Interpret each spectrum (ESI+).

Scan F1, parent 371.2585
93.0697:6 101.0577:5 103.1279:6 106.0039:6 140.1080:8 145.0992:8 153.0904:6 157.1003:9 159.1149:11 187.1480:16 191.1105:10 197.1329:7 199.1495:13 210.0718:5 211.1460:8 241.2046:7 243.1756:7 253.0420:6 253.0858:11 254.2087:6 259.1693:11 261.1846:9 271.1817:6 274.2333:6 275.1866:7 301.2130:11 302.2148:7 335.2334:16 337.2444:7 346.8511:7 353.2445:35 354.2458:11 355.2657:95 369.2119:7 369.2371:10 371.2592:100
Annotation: The ion is C24H35O3+. May be an in-source fragment. Elutes at 4.1 min.

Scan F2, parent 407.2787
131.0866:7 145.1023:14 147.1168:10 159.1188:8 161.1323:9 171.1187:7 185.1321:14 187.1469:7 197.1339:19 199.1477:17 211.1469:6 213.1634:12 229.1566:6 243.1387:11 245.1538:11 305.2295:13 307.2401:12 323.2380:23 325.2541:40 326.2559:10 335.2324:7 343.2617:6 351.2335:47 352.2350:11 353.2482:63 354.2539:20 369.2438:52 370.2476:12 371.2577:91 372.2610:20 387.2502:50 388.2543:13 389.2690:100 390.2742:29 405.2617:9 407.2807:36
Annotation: Tentatively 3-alpha-7-beta-12-keto, CC(CCC(=O)O)C1CCC2C3C(O)CC4CC(O)CCC4(C)C3CC(=O)C12C (C24H38O5, [M+H]+). Elutes at 4.1 min.

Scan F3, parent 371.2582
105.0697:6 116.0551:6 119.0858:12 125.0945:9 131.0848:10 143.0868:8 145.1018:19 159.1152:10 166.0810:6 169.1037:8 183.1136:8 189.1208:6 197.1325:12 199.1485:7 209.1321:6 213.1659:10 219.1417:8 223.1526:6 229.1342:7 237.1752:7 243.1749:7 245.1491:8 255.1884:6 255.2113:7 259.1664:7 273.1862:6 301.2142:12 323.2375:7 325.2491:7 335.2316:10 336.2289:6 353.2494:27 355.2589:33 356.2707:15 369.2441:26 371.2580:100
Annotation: The ion is C24H35O3+. Elutes at 4.1 min.

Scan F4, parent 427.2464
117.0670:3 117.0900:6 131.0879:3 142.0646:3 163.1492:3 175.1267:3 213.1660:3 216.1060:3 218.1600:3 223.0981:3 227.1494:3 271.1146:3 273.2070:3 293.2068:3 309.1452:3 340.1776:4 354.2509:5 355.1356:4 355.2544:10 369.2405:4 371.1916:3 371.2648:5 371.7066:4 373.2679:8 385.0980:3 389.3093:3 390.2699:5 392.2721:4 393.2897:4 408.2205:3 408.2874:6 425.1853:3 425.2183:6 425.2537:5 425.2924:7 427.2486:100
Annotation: Ion formula probably C26H35O5+. A better scan would help confirm this. Elutes at 4.1 min.

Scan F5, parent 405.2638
143.0856:4[C11H11+] 145.1021:3 147.1178:4[C11H15+] 157.1000:3 159.1199:4 163.1155:4 167.1054:4 169.1032:3 195.1188:9 197.1337:6 199.1498:4 225.1314:4 235.1506:3 237.1652:4 241.1234:3 243.1374:6[C16H19O2+] 245.1546:4 251.1751:3 257.1555:5 305.2251:19 306.2287:6 323.2371:33[C23H31O+] 324.2421:4 325.2527:7[C23H33O+] 333.2183:8 335.2319:4 351.2330:72[C24H31O2+] 352.2354:11 353.2472:10 369.2423:86[C24H33O3+] 370.2480:23 371.2563:14 387.2533:100[C24H35O4+] 388.2556:16 389.2706:11 405.2636:12[C24H37O5+ (precursor)]
Annotation: Ion C24H37O5+, likely [M+H]+ of C24H36O5; structure open. Confidence 0.97. Elutes at 4.1 min.
Possible structures for C24H36O5 [M+H]+ (probability): 7beta-hydroxy-3,12-dioxo-5beta-cholan-24-oate, CC(CCC(=O)O)C1CCC2C3C(O)CC4CC(=O)CCC4(C)C3CC(=O)C12C (0.19); 3alpha-Hydroxy-1,7-dioxo-5beta-cholan-24-oic Acid, CC(CCC(=O)O)C1CCC2C3C(=O)CC4CC(O)CC(=O)C4(C)C3CCC12C (0.05); 6,7-diketolithocholic acid, CC(CCC(=O)O)C1CCC2C3C(=O)C(=O)C4CC(O)CCC4(C)C3CCC12C (0.05); 2beta,3beta-Dihydroxy-6-oxo-5alpha-chol-7-en-24-oic acid, CC(CCC(=O)O)C1CCC2C3=CC(=O)C4CC(O)C(O)CC4(C)C3CCC21C (0.03); not listed (0.68)

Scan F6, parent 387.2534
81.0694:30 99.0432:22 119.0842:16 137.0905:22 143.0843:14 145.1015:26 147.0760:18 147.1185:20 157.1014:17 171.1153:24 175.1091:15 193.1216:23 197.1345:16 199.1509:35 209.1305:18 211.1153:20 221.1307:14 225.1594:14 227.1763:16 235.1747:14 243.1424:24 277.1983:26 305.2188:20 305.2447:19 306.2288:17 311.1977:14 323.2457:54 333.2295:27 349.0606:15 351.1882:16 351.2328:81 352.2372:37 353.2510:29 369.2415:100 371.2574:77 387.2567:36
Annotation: The ion is C24H35O4+. May be an in-source fragment. Elutes at 4.1 min.

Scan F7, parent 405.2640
99.0435:4[C5H7O2+] 123.1186:4 131.0841:4 167.1089:5 169.1055:4 181.1039:5 185.1355:4 197.1332:7[C15H17+] 199.1474:10[C15H19+] 209.1353:8 211.1508:7 213.1634:4[C16H21+] 227.1436:5[C16H19O+] 237.1620:5 243.1393:8 249.1599:4 259.1338:4 261.1600:4 269.1477:6 305.2288:12 306.2305:6 307.2308:4 323.2378:25[C23H31O+] 324.2458:6 333.2189:14 351.1874:4 351.2326:80[C24H31O2+] 352.2327:18 353.2442:11 369.2435:90[C24H33O3+] 370.2442:16 371.2540:7 387.2542:100[C24H35O4+] 388.2624:14[C24H36O4+•] 389.2685:15 405.2629:11[C24H37O5+ (precursor)]
Annotation: Ion C24H37O5+, likely [M+H]+ of C24H36O5; structure open. Confidence 0.95. Elutes at 4.1 min.
Possible structures for C24H36O5 [M+H]+ (probability): 7beta-hydroxy-3,12-dioxo-5beta-cholan-24-oate, CC(CCC(=O)O)C1CCC2C3C(O)CC4CC(=O)CCC4(C)C3CC(=O)C12C (0.19); 3alpha-Hydroxy-1,7-dioxo-5beta-cholan-24-oic Acid, CC(CCC(=O)O)C1CCC2C3C(=O)CC4CC(O)CC(=O)C4(C)C3CCC12C (0.05); 6,7-diketolithocholic acid, CC(CCC(=O)O)C1CCC2C3C(=O)C(=O)C4CC(O)CCC4(C)C3CCC12C (0.05); 2beta,3beta-Dihydroxy-6-oxo-5alpha-chol-7-en-24-oic acid, CC(CCC(=O)O)C1CCC2C3=CC(=O)C4CC(O)C(O)CC4(C)C3CCC21C (0.03); not listed (0.68)

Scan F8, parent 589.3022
89.0608:4 102.0665:3[C3H8N3O+] 107.0462:3 133.0853:10 148.0839:3 190.1200:3 211.1230:3[C14H15N2+] 255.1527:3 284.1189:3[C19H14N3+] 297.1249:4 299.1421:4 301.1552:3[C17H21N2O3+] 331.1620:4[C13H23N4O6+] 333.1840:20 334.1902:3 346.1913:24[C22H24N3O+] 347.1920:12 348.2075:13[C22H26N3O+] 349.1809:3[C23H25O3+] 391.1824:3 392.1999:7 393.2058:3 401.2086:3[C22H29N2O5+] 405.2055:4[C26H29O4+] 406.2117:14[C24H28N3O3+] 407.2159:4 421.2340:9[C22H33N2O6+] 422.2405:3 447.2119:6 464.2211:49[C31H30NO3+] 465.2246:42[C26H31N3O5+•] 466.2314:14 587.2505:2 587.2870:7 587.3670:3 589.3014:100[C33H41N4O6+ (precursor)]
Annotation: Ion C33H41N4O6+, likely [M+H]+ of C33H40N4O6; structure open. Likely class: Tetrapyrroles and derivatives. Confidence 0.73. Elutes at 4.1 min.
Possible structures for C33H40N4O6 [M+H]+ (probability): CC=C1C(=CC2=NC(=Cc3[nH]c(CC4NC(=O)C(CC)=C4C)c(C)c3CCC(=O)O)C(CCC(=O)O)=C2C)NC(=O)C1C (in silico) (0.10); not listed (0.90)

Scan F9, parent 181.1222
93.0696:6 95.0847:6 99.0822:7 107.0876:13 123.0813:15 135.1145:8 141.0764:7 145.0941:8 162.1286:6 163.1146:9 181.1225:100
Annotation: Ion C11H17O2+, likely [M+H]+ of C11H16O2; structure open. Elutes at 4.1 min.

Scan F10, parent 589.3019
89.0606:4 124.0781:2 133.0858:10 175.0983:2[C9H11N4+] 177.1105:5 211.1206:2 221.1376:4 255.1119:2 285.1201:2[C11H17N4O5+] 299.1380:3 303.1399:2 316.1479:2 330.1571:2 332.1728:3 333.1838:13 334.1886:4 346.1935:23[C24H26O2+•] 347.1940:7 348.2091:7[C24H28O2+•] 350.2102:2 392.1980:6[C23H26N3O3+] 404.2020:4 405.2068:4[C26H29O4+] 406.2096:11[C21H30N2O6+•] 407.2139:2 421.2347:10[C22H33N2O6+] 422.2393:2 447.2224:3[C22H31N4O6+] 463.2083:3 464.2184:32[C26H30N3O5+] 465.2265:28[C28H33O6+] 466.2321:15[C26H32N3O5+] 467.2419:5 586.3775:2 587.3043:6 589.3025:100[C33H41N4O6+ (precursor)]
Annotation: Ion formula probably C33H41N4O6+. Likely class: Tetrapyrroles and derivatives. Confidence 0.55. Elutes at 4.1 min.
Possible structures for C33H40N4O6 [M+H]+ (probability): C=CC1=C(C)C(CC2=NC(=Cc3[nH]c(CC4NC(=O)C(C)=C4CC)c(C)c3CCC(=O)O)C(CCC(=O)O)=C2C)NC1=O (0.39); not listed (0.61)

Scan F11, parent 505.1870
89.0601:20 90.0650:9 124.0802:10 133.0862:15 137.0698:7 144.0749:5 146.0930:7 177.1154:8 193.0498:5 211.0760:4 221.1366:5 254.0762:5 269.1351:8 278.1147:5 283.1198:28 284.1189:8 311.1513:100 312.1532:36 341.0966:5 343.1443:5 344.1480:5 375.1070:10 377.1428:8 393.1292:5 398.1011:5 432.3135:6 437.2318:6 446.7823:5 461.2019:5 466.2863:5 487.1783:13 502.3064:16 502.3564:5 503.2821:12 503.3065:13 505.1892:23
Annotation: Ion formula probably C22H29N6O6S+. Elutes at 4.2 min.

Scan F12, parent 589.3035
89.0586:2 133.0852:4 155.0973:2 197.1060:1 222.1351:2 253.1339:2[C16H17N2O+] 298.1209:2 299.1439:4[C22H19O+] 301.1515:2[C12H21N4O5+] 317.1500:2[C17H21N2O4+] 318.1559:4 332.1741:1 333.1866:18 334.1896:2 346.1921:21[C22H24N3O+] 347.1934:6 348.2080:4[C22H26N3O+] 349.2081:3[C14H29N4O6+] 392.1987:5 406.2116:10[C24H28N3O3+] 407.2129:2 421.2331:7[C22H33N2O6+] 422.2356:2 447.2131:2 448.2192:2 462.1930:2[C27H28NO6+] 463.2077:2 464.1648:3 464.2201:28[C28H32O6+•] 465.2233:26 466.2326:13[C26H32N3O5+] 467.2275:2 585.8632:2 586.3881:2 587.2927:6 589.3004:100[C33H41N4O6+ (precursor)]
Annotation: Ion C33H41N4O6+, likely [M+H]+ of C33H40N4O6; structure open. Likely class: Tetrapyrroles and derivatives. Confidence 0.83. Elutes at 4.2 min.
Possible structures for C33H40N4O6 [M+H]+ (probability): CC=C1C(=CC2=NC(=Cc3[nH]c(CC4NC(=O)C(CC)=C4C)c(C)c3CCC(=O)O)C(CCC(=O)O)=C2C)NC(=O)C1C (in silico) (0.13); not listed (0.87)

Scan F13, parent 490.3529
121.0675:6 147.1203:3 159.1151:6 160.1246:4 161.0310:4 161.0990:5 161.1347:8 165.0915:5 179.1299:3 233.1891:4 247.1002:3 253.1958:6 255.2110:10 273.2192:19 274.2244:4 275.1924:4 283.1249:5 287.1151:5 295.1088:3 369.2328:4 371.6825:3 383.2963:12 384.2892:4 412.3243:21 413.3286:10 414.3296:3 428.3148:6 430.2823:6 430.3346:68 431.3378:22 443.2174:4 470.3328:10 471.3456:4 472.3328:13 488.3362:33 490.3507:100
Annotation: The ion is C29H48NO5+. A better scan would help confirm this. Elutes at 4.2 min.

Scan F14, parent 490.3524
121.0647:5[C8H9O+] 124.0756:2[C7H10NO+] 128.0708:5[C6H10NO2+] 131.0870:2 133.1006:6[C10H13+] 135.0785:2 140.1063:3[C8H14NO+] 145.1030:3 159.1147:4 161.1355:7 162.1371:2 177.1137:5 193.1064:2[C8H17O5+] 208.1279:2 255.2117:6[C19H27+] 256.2169:4 273.2212:26[C19H29O+] 274.2254:2 309.1828:2 312.1777:2 357.2837:2 383.2960:6[C26H39O2+] 412.3219:12[C27H42NO2+] 413.3244:5 430.3321:49[C27H44NO3+] 431.3377:15 452.3117:2 470.3223:10 471.3276:5 472.3448:9 473.3481:2 487.1954:3 487.3272:8 488.2682:2 488.3355:22 490.3521:100[C29H48NO5+ (precursor)]
Annotation: Ion C29H48NO5+, likely [M+H]+ of C29H47NO5; structure open. Likely class: Steroids and steroid derivatives. Confidence 0.87. Elutes at 4.2 min.
Possible structures for C29H47NO5 [M+H]+ (probability): CC(=O)OC1CC(CO)CNC12OC1CC3C4CCC5CC(O)CCC5(C)C4CCC3(C)C1C2C (in silico) (0.15); CC(=O)OC1CCC2(C)C(CCC3C2CCC2(C)C3CC3OC4(NCC(CO)CC4O)C(C)C32)C1 (in silico) (0.03); not listed (0.82)

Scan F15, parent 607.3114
133.0852:9 148.0753:27[C9H10NO+] 166.0871:100[C9H12NO2+] 167.0856:5[C13H11+] 175.0964:5[C8H15O4+] 177.1109:6 194.0816:7[C10H12NO3+] 202.2118:5 232.1546:6[C11H22NO4+] 273.1235:6[C15H17N2O3+] 273.1584:13 274.1620:7 276.1482:6 283.1570:6 291.1710:42[C16H23N2O3+] 292.1736:15 299.1422:16[C22H19O+] 300.1425:8 301.1137:5[C11H17N4O6+] 320.1782:6 345.1413:6[C13H21N4O7+] 357.1360:6 392.2012:6 452.2236:13[C30H30NO3+] 462.1952:17[C30H26N2O3+•] 463.2108:6[C28H31O6+] 464.2168:8[C26H30N3O5+] 480.2127:73[C26H30N3O6+] 481.2168:22 482.2289:13[C26H32N3O6+] 483.2272:6[C30H31N2O4+] 587.2875:42 588.2928:6 604.4000:5 605.2978:22 607.3150:44[C33H43N4O7+ (precursor)]
Annotation: Ion C33H43N4O7+, likely [M+H]+ of C33H42N4O7; structure open. Confidence 0.73. Elutes at 4.2 min.

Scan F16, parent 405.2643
97.0646:3[C6H9O+] 123.0810:2[C8H11O+] 145.1023:2 147.1144:3 157.0973:3 163.1101:2 171.1174:3[C13H15+] 175.1124:5[C12H15O+] 183.1181:4 185.1305:3 191.1092:2 195.1210:3 209.1337:7 211.1490:3[C16H19+] 213.1262:3 215.1452:4 227.1428:5[C16H19O+] 241.1583:6[C17H21O+] 245.1528:2[C16H21O2+] 253.1582:7 259.1721:3 263.1829:2 263.1998:3[C17H27O2+] 268.1837:8 311.1971:3 323.2322:2 333.2217:8[C24H29O+] 351.2321:12[C24H31O2+] 352.2345:3 353.2443:3 369.2424:39[C24H33O3+] 370.2484:11 385.2349:2 387.2552:10 389.2638:2 405.2646:100[C24H37O5+ (precursor)]
Annotation: Ion C24H37O5+, likely [M+H]+ of C24H36O5; structure open. Likely class: Steroids and steroid derivatives. Confidence 0.75. Elutes at 4.2 min.

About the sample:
Organism or sample type: Homo sapiens
Acquired on: maXis
Study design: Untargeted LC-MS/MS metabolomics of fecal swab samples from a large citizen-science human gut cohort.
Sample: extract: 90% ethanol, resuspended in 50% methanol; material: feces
Title: AmericanGut3K dataset
